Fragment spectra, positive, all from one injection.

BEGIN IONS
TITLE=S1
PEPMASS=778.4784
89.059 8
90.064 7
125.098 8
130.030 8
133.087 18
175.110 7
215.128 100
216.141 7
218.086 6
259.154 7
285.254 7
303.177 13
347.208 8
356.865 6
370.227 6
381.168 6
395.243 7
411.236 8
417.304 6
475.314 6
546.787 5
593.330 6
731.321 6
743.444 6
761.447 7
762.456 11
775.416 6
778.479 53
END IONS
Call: Likely formula C35H68O17 ([M+NH4]+, ion C35H72NO17+). A better scan would help confirm this. (p = 0.91). tR 249 s.
Peak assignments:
89.059: C4H9O2+
215.128: C11H19O4+
259.154: C13H23O5+
347.208: C17H31O7+
395.243: C22H35O6+
743.444: C35H67O16+ (H2O + NH3 lost)
778.479: precursor
Possible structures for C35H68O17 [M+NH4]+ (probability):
O=C(O)CCCCCCCC(=O)OCCOCCOCCOCCOCCOCCOCCOCCOCCOCCOCCOCCOCCO (in silico) (0.19)
something else (0.81)

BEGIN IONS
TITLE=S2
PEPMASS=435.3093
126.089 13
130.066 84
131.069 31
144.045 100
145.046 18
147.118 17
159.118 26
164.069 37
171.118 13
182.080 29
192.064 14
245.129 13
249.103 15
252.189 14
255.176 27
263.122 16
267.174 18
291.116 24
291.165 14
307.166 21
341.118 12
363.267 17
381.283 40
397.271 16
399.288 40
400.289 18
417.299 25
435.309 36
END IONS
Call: Ion formula C26H43O5+; adduct and structure open. A better scan would help confirm this. Much of the strong signal is not assigned to this ion. tR 249 s.

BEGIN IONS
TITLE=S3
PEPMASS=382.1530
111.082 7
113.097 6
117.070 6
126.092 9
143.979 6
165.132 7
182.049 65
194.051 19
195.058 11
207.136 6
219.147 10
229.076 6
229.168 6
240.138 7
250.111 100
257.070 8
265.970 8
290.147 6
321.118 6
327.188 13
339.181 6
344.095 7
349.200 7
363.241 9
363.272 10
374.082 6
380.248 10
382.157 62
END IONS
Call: Tentative composition C16H24N5O4S+. A better scan would help confirm this. (p = 0.64). tR 249 s.
Peak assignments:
113.097: C7H13O+
117.070: C9H9+
126.092: C7H12NO+
195.058: C7H9N5S+•
219.147: C8H19N4O3+
229.076: C8H13N4O2S+
250.111: C10H20NO4S+
257.070: C9H13N4O3S+
382.157: precursor
Possible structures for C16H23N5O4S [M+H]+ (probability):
CSc1nc(NCC=C(C)C)c2ncn(C3OC(CO)C(O)C3O)c2n1 (0.26)
C=C(C)CCNc1nc(SC)nc2c1ncn2C1OC(CO)C(O)C1O (0.03)
something else (0.71)

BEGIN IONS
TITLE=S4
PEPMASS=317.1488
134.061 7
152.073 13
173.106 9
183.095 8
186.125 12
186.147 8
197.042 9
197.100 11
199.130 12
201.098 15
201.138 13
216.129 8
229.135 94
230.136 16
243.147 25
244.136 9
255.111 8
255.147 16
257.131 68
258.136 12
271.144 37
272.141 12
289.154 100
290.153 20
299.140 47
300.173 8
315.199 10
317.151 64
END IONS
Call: Ion formula C17H21N2O4+; adduct and structure open. A better scan would help confirm this. tR 250 s.

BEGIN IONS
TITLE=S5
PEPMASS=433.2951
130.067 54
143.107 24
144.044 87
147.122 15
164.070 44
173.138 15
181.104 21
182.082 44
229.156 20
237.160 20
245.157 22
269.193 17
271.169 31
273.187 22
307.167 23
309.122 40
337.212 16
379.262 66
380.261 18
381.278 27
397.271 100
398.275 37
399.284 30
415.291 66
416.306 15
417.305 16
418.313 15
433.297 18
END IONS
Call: Tentative composition C26H41O5+. Much of the strong signal is not assigned to this ion. tR 250 s.

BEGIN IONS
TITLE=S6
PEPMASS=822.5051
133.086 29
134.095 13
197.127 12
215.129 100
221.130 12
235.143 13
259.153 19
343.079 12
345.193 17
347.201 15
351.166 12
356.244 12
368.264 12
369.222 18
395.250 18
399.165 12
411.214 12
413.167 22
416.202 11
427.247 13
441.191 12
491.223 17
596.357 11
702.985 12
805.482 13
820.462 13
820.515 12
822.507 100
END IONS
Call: Likely formula C37H72O18 ([M+NH4]+, ion C37H76NO18+). A better scan would help confirm this. (p = 0.85). tR 251 s.
Peak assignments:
133.086: C6H13O3+
215.129: C11H19O4+
345.193: C20H27NO4+•
347.201: C24H27O2+
351.166: C15H27O9+
356.244: C19H34NO5+
368.264: C17H38NO7+
369.222: C27H29O+
399.165: C19H27O9+
413.167: C16H29O12+
416.202: C30H26NO+
427.247: C26H35O5+
441.191: C25H29O7+
805.482: C37H73O18+ (NH3 lost)
822.507: precursor
Possible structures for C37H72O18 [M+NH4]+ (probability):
O=C(O)CCCCCCCC(=O)OCCOCCOCCOCCOCCOCCOCCOCCOCCOCCOCCOCCOCCOCCO (in silico) (0.16)
something else (0.84)

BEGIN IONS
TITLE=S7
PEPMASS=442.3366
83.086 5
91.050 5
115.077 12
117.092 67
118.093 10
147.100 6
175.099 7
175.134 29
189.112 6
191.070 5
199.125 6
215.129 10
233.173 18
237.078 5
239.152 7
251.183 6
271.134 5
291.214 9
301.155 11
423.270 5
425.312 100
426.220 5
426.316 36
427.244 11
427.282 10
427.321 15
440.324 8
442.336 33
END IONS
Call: Likely PPG (7), CC(O)COC(C)COC(C)COC(C)COC(C)COC(C)COC(C)CO (C21H44O8, [M+NH4]+). A better scan would help confirm this. (p = 0.77). tR 252 s.
Peak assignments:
83.086: C6H11+
117.092: C6H13O2+
175.134: C9H19O3+
189.112: C9H17O4+
215.129: C11H19O4+
425.312: C21H45O8+ (NH3 lost)
442.336: precursor
Possible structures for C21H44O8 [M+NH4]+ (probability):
PPG (7), CC(O)COC(C)COC(C)COC(C)COC(C)COC(C)COC(C)CO (0.77)
something else (0.23)

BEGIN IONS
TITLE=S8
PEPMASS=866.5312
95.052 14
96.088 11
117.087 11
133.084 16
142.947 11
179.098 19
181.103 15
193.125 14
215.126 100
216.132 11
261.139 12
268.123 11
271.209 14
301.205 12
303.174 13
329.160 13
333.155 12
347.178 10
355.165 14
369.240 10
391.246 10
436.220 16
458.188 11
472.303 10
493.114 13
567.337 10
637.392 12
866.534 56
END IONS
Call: Ion formula C39H80NO19+; adduct and structure open. A better scan would help confirm this. tR 252 s.

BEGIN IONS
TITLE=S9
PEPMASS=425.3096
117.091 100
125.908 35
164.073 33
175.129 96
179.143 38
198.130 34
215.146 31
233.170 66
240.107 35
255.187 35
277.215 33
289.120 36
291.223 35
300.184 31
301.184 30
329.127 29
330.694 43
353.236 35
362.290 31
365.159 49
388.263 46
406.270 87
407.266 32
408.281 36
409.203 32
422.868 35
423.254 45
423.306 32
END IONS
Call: Tentative composition C21H45O8+. A better scan would help confirm this. tR 252 s.

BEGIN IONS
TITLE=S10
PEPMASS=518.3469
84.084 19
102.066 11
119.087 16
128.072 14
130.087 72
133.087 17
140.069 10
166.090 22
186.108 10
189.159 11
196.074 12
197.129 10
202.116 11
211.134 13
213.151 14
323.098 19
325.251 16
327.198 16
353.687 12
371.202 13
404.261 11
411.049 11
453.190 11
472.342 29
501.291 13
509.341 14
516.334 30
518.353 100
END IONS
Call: Mass differences fit CH2O2 to 472.342. Fragments with one fitting formula: 133.087 C6H13O3+, 130.087 C6H12NO2+, 102.066 C3H8N3O+. Formula: undetermined. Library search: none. tR 253 s.

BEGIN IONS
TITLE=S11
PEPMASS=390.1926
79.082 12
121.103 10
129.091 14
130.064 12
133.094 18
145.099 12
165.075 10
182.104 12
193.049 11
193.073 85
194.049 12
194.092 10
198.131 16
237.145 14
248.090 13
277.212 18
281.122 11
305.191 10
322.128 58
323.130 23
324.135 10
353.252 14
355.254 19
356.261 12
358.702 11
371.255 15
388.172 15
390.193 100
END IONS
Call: Likely Roquefortine C, C=CC(C)(C)C12CC3C(O)=NC(=Cc4cnc[nH]4)C(=O)N3C1Nc1ccccc12 (C22H23N5O2, [M+H]+). tR 253 s.

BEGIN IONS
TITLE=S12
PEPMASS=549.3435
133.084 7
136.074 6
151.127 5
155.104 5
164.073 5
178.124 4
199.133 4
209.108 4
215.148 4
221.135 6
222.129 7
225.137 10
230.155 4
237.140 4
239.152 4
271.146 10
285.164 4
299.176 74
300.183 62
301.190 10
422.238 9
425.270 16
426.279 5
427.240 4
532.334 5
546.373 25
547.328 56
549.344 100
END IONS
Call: Likely formula C32H44N4O4 ([M+H]+, ion C32H45N4O4+). A better scan would help confirm this. (p = 0.77). tR 254 s.
Peak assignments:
178.124: C11H16NO+
199.133: C11H19O3+
209.108: C14H13N2+
222.129: C16H16N+
225.137: C12H19NO3+•
230.155: C15H20NO+
237.140: C16H17N2+
285.164: C22H21+
299.176: C18H23N2O2+
300.183: C18H24N2O2+•
425.270: C27H37O4+
549.344: precursor

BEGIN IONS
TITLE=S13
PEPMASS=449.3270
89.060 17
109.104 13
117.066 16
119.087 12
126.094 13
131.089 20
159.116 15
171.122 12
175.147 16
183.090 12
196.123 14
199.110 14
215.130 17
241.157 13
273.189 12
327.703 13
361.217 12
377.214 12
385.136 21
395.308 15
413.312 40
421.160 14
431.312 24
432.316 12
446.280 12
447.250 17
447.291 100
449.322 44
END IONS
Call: Tentative composition C27H45O5+. A better scan would help confirm this. Much of the strong signal is not assigned to this ion. tR 254 s.

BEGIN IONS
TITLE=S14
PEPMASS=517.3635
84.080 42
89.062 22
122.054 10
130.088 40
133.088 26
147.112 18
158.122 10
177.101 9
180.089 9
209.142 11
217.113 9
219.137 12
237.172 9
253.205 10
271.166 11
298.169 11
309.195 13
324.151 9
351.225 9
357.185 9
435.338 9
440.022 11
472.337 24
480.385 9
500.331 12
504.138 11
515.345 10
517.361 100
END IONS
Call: Fragments with one fitting formula: 84.080 C5H10N+. Formula: undetermined. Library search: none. tR 255 s.

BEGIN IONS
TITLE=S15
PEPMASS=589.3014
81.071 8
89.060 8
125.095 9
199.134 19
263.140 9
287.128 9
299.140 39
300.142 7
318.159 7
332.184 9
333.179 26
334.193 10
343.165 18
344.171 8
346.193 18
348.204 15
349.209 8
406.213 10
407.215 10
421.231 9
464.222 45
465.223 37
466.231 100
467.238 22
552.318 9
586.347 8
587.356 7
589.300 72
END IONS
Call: Likely formula C33H40N4O6 ([M+H]+, ion C33H41N4O6+). tR 255 s.

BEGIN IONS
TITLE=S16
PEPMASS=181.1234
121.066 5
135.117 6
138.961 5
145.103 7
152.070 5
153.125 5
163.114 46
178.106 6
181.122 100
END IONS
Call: Likely formula C11H16O2 ([M+H]+, ion C11H17O2+). tR 257 s.

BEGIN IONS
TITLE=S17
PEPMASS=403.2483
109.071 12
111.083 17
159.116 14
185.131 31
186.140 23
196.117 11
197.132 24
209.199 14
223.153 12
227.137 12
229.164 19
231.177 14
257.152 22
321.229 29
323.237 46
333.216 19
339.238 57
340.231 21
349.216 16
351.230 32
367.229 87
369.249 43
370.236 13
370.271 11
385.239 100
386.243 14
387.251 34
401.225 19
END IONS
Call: Likely formula C24H34O5 ([M+H]+, ion C24H35O5+). tR 258 s.

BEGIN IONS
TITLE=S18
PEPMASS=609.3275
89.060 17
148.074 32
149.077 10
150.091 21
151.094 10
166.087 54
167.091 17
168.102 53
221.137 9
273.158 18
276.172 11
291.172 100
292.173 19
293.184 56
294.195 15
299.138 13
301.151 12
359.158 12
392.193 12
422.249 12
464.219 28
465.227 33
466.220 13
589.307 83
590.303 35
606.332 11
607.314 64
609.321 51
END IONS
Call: Fragments with one fitting formula: 166.087 C9H12NO2+, 150.091 C9H12NO+, 89.060 C4H9O2+. Formula: undetermined. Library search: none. tR 259 s.

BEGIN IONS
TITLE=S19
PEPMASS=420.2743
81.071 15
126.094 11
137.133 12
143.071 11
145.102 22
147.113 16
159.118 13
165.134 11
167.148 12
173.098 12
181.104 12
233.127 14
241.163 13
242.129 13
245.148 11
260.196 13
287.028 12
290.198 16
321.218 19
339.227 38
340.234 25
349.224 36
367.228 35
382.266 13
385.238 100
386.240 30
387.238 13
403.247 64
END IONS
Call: Ion formula C24H38NO5+; adduct and structure open. tR 261 s.

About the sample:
Sample origin: Homo sapiens
Instrument: maXis
Study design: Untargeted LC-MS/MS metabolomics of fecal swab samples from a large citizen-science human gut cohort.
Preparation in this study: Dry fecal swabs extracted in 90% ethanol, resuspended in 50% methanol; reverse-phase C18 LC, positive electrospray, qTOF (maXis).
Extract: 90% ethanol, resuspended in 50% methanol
Clinical group: unhealthy (not otherwise specified)
Material: feces
Dataset: AmericanGut3K dataset
Tags: Fecal
